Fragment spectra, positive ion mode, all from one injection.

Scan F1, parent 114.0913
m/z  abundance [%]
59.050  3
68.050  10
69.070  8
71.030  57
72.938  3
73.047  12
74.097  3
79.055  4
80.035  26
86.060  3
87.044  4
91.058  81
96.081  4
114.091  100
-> Ion C6H12NO+, likely [M+H]+ of C6H11NO; structure open. Some main peaks are unassigned, so the spectrum may be mixed. Retention 567 s.

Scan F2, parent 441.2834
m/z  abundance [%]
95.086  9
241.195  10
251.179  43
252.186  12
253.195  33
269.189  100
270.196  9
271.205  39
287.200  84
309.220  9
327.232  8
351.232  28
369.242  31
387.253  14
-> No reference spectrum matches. No formula scored well. Losses from the precursor: 3 H2O to 387.253. By mass alone: 95.086 C7H11+. Retention 568 s.

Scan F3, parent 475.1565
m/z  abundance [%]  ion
72.081  13
110.071  18
137.060  5  C8H9O2+
167.070  11  C9H11O3+
219.174  75  C15H23O+
239.113  21  C9H19O7+
248.065  100  C11H13NaO5+•
249.073  7  C11H14NaO5+
250.143  18
257.124  34  C9H21O8+
267.170  13
280.154  13
297.180  13
475.157  64  C22H28NaO10+ precursor
-> Tentative composition C22H28NaO10+. (p = 0.80). Retention 568 s.

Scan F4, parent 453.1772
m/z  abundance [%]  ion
70.066  33  C4H8N+
84.081  84  C5H10N+
95.086  32  C7H11+
123.056  14  C6H7N2O+
133.101  16  C10H13+
163.123  46  C10H15N2+
167.070  34  C9H11O3+
191.119  20
339.232  32
340.235  18
354.172  100
357.242  15
399.217  24
435.286  45
-> Ion C23H30KN2O5+, likely [M+K]+ of C23H30N2O5; structure open. This ion alone may not settle the call. (p = 0.80). Retention 569 s.

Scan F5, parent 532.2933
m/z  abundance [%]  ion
118.086  76  C5H12NO2+
126.022  47  C2H8NO3S+
156.077  38
208.064  23  C7H14NO4S+
335.236  45  C24H31O+
353.247  26  C24H33O2+
386.184  27  C15H32NO8S+
404.290  37
432.285  24
450.296  100
468.252  17
478.261  15  C26H40NO5S+
486.263  17
514.255  19
-> Tentative composition C26H46NO8S+. Class: Steroids and steroid derivatives. (p = 0.55). Retention 569 s.

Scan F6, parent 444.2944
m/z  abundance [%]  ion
70.066  6  C4H8N+
72.081  7  C4H10N+
86.097  5  C5H12N+
116.071  5  C5H10NO2+
123.117  19  C9H15+
145.049  6  C6H9O4+
202.107  100  C9H16NO4+
228.123  5  C11H18NO4+
251.178  7
253.195  5
337.214  8
355.226  22  C23H31O3+
373.237  23  C23H33O4+
426.209  5
-> Tentative composition C23H42NO7+. (p = 0.53). Retention 570 s.

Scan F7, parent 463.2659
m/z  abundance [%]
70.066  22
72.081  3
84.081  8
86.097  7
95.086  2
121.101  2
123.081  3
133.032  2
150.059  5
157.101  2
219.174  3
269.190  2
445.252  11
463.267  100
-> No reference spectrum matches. No formula scored well. By mass alone: 157.101 C12H13+, 123.081 C8H11O+, 121.101 C9H13+, 95.086 C7H11+, 86.097 C5H12N+, 84.081 C5H10N+. Possible markers: 86.097 (leucine or isoleucine immonium), 84.081 (lysine or pipecolate immonium). Retention 570 s.

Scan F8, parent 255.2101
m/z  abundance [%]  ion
81.070  14  C6H9+
83.086  11  C6H11+
93.070  10  C7H9+
95.086  18  C7H11+
107.086  13  C8H11+
109.101  10  C8H13+
121.101  11  C9H13+
141.000  20
145.101  13  C11H13+
147.117  14  C11H15+
158.027  23
159.117  19  C12H15+
173.132  18  C13H17+
255.210  100  C19H27+ precursor
-> Tentative composition C19H27+. (p = 0.53). Retention 570 s.

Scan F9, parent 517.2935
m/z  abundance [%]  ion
69.034  4
126.022  100  C2H8NO3S+
279.211  3
293.225  2
297.221  8
311.236  7  C22H31O+
321.221  19
339.231  31
357.241  7
436.251  4  C24H38NO4S+
446.235  10  C25H36NO4S+
464.246  27  C25H38NO5S+
482.256  8  C25H40NO6S+
499.354  3
-> Tentative composition C25H45N2O7S+. (p = 0.74). Retention 572 s.

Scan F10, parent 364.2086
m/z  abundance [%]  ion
132.081  3  C9H10N+
137.060  13  C8H9O2+
145.065  13  C10H9O+
154.084  7  C6H13NNaO2+
163.075  11  C10H11O2+
179.070  8  C10H11O3+
187.075  7  C12H11O2+
205.085  3
233.114  9  C12H18NaO3+
251.125  25  C12H20NaO4+
269.118  3
311.126  3
346.198  64  C18H29NNaO4+
364.209  100  C18H31NNaO5+ precursor
-> Ion C18H31NNaO5+, likely [M+Na]+ of C18H31NO5; structure open. (p = 0.76). Retention 572 s.

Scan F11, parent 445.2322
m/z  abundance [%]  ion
72.081  36  C4H10N+
137.059  24  C8H9O2+
179.070  6  C10H11O3+
249.159  3
250.143  100  C14H20NO3+
267.170  86  C14H23N2O3+
445.232  3  C24H33N2O6+ precursor
-> Tentatively JBIR-94, COc1cc(CCC(=O)NCCCCNC(=O)CCc2ccc(O)c(OC)c2)ccc1O (C24H32N2O6, [M+H]+). Class: Phenols. (p = 0.70). Retention 573 s.
Ranked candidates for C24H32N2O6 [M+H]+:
- JBIR-94, COc1cc(CCC(=O)NCCCCNC(=O)CCc2ccc(O)c(OC)c2)ccc1O: 70%
- something else: 30%

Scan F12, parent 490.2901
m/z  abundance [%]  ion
72.081  26  C4H10N+
137.059  11  C8H9O2+
179.070  3
249.159  4  C14H21N2O2+
250.143  70  C14H20NO3+
267.170  100  C14H23N2O3+
445.233  17  C24H33N2O6+
-> Tentative composition C26H40N3O6+. (p = 0.55). Retention 573 s.

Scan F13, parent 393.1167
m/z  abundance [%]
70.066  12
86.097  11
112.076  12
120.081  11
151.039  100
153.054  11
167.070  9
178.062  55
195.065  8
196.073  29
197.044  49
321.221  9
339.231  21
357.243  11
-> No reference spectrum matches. No formula scored well. By mass alone: 153.054 C8H9O3+, 120.081 C8H10N+, 112.076 C6H10NO+, 86.097 C5H12N+. Retention 573 s.

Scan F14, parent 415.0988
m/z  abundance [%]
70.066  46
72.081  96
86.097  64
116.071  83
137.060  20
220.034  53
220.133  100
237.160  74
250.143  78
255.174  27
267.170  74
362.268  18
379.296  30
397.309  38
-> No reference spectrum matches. No formula scored well. By mass alone: 137.060 C8H9O2+, 116.071 C5H10NO2+, 86.097 C5H12N+. Possible markers: 86.097 (leucine or isoleucine immonium). Retention 573 s.

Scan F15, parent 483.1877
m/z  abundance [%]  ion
70.066  4  C4H8N+
84.081  6  C5H10N+
89.060  14
95.016  5
110.071  4
123.117  4  C9H15+
126.022  26
133.086  14
147.047  6
156.077  12
436.282  5
438.295  5
451.180  5
483.187  100  C24H32KN2O6+ precursor
-> Tentatively JBIR-94, COc1cc(CCC(=O)NCCCCNC(=O)CCc2ccc(O)c(OC)c2)ccc1O (C24H32N2O6, [M+K]+). This ion alone may not settle the call. (p = 0.59). Retention 575 s.

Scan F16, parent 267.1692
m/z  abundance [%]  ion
72.081  54  C4H10N+
89.108  4  C4H13N2+
95.086  2
137.059  23  C8H9O2+
179.070  14  C10H11O3+
250.143  100  C14H20NO3+
251.146  2
267.170  39  C14H23N2O3+ precursor
-> Tentatively COc1cc(CCC(=O)NCCCCN)ccc1O or a related isomer (C14H22N2O3, [M+H]+). Class: Phenols. (p = 0.53). Retention 575 s.
Ranked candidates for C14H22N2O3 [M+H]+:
- COc1cc(CCC(=O)NCCCCN)ccc1O: 45%
- something else: 55%

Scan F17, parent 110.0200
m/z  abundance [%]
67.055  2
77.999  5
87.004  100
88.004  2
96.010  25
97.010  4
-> Likely magnesium adduct ion: MgC2H4N3O+. (p = 0.92). Retention 576 s.

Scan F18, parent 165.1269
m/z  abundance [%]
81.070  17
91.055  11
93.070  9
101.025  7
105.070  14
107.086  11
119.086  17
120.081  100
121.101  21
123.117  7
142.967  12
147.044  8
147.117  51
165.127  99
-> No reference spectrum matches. No formula scored well. Losses from the precursor: H2O to 147.117, C2H6O to 119.086. By mass alone: 147.117 C11H15+, 123.117 C9H15+, 121.101 C9H13+, 120.081 C8H10N+, 119.086 C9H11+, 107.086 C8H11+, 105.070 C8H9+, 93.070 C7H9+, 91.055 C7H7+. Possible markers: 120.081 (phenylalanine immonium). Retention 577 s.

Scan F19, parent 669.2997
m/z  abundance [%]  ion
145.028  11  C9H5O2+
149.059  4  C9H9O2+
167.070  3
177.054  100  C10H9O3+
179.070  3
181.086  6  C10H13O3+
191.070  3
201.055  8  C12H9O3+
209.081  21  C11H13O4+
210.088  4
265.154  6  C14H21N2O3+
267.171  5  C14H23N2O3+
335.090  3
355.117  3
-> Tentative composition C35H45N2O11+. (p = 0.78). Retention 577 s.

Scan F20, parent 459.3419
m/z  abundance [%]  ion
70.066  12  C4H8N+
84.081  88  C5H10N+
89.060  28
126.128  12  C8H16N+
130.086  33  C6H12NO2+
133.086  7
173.129  12  C8H17N2O2+
232.070  65
255.206  100  C14H27N2O2+
277.216  40
295.227  87  C18H31O3+
301.212  22  C15H29N2O4+
327.226  12
367.081  39
-> Ion C24H47N2O6+, likely [M+H]+ of C24H46N2O6; structure open. (p = 0.72). Retention 578 s.

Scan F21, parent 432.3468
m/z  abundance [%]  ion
69.070  4  C5H9+
70.066  100  C4H8N+
81.070  3
86.097  4
95.086  4  C7H11+
97.101  3
123.055  42
125.096  6  C8H13O+
137.060  3
189.111  3
308.172  3
337.216  3
355.225  3
432.352  14
-> Tentative composition C27H46NO3+. (p = 0.78). Retention 578 s.

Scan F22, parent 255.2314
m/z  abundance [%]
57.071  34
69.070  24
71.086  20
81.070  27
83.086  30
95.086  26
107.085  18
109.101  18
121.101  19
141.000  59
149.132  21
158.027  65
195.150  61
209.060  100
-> Ion formula C16H31O2+; adduct and structure open. Retention 578 s.

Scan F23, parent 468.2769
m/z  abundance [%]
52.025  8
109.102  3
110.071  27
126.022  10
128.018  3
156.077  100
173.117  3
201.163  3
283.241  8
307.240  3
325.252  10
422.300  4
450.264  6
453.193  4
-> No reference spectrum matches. No formula scored well. By mass alone: 156.077 C6H10N3O2+, 110.071 C5H8N3+. Possible markers: 110.071 (histidine immonium). Retention 578 s.

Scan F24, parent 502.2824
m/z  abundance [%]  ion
126.022  100  C2H8NO3S+
159.117  10  C12H15+
161.132  10  C12H17+
185.133  6  C14H17+
263.179  10  C20H23+
279.211  6
281.226  17
295.242  8  C22H31+
299.237  7  C21H31O+
305.226  15  C23H29+
323.236  54  C23H31O+
341.247  20  C23H33O2+
448.250  17  C25H38NO4S+
466.261  8  C25H40NO5S+
-> Ion C25H44NO7S+, likely [M+H]+ of C25H43NO7S; structure open. Class: Steroids and steroid derivatives. (p = 0.96). Retention 579 s.
Ranked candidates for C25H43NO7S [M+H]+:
- CC(CC(=O)NCCS(=O)(=O)O)C1CCC2C3C(O)C(O)C4CC(O)CCC4(C)C3CCC12C (in silico): 12%
- something else: 88%

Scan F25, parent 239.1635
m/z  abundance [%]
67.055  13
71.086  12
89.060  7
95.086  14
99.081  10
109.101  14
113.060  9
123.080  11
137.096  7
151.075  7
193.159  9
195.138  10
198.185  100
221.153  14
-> Ion formula C14H23O3+; adduct and structure open. Some main peaks are unassigned, so the spectrum may be mixed. Retention 579 s.

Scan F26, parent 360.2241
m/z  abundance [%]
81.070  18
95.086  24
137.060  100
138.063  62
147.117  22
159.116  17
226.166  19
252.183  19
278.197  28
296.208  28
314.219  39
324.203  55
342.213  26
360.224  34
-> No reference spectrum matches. No formula scored well. Losses from the precursor: H2O to 342.213, 2 H2O to 324.203, CH2O2 to 314.219, CH2O2 + H2O to 296.208. By mass alone: 159.116 C12H15+, 147.117 C11H15+, 81.070 C6H9+. Retention 580 s.

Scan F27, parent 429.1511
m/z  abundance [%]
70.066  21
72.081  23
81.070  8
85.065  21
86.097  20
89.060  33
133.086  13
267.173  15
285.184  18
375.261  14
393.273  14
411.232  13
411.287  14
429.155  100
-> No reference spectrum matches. No formula scored well. By mass alone: 133.086 C6H13O3+, 89.060 C4H9O2+, 85.065 C5H9O+. Possible markers: 133.086 (polyethylene glycol unit), 89.060 (polyethylene glycol unit). Retention 581 s.

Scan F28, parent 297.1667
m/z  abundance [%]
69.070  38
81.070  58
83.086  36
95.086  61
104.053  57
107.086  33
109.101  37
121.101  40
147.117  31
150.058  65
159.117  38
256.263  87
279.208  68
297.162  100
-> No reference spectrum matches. No formula scored well. By mass alone: 159.117 C12H15+, 147.117 C11H15+, 121.101 C9H13+, 109.101 C8H13+, 107.086 C8H11+, 95.086 C7H11+, 81.070 C6H9+. Retention 581 s.

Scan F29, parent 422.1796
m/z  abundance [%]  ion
95.086  4
107.049  3
123.044  3
137.060  16  C8H9O2+
167.070  55  C9H11O3+
175.075  53  C11H11O2+
177.091  4
187.075  11  C12H11O2+
189.091  12  C12H13O2+
205.086  3
215.070  10  C13H11O3+
233.080  100  C13H13O4+
269.189  4
368.231  3
-> Ion C21H28NO8+, likely [M+NH4]+ of C21H24O8; structure open. (p = 0.84). Retention 582 s.

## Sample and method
Organism or sample type: Mus musculus
Study design: Study of the effect of hyperoside (hyperin) on lipid metabolism in high-fat diet fed mice, using a multi-omics strategy including metabolomics, transcriptomics and gut flora analysis.
Sample: treatment: high-fat diet
Title: The effect of Hyperoside in High-fat Fed mus on Metabolism
